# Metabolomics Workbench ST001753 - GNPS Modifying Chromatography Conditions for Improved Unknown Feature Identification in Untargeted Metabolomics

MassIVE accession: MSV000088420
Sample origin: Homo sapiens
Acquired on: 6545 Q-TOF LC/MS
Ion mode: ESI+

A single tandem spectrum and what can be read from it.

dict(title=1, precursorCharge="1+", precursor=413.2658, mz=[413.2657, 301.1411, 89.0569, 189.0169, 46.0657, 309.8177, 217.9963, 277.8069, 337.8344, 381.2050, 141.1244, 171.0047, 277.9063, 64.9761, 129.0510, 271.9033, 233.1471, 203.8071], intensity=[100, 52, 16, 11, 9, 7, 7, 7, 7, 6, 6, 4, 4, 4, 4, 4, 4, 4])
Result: Tentatively Dioctyl Phthalate, CCCCCCCCOC(=O)c1ccccc1C(=O)OCCCCCCCC or a related isomer (C24H38O4, [M+Na]+).
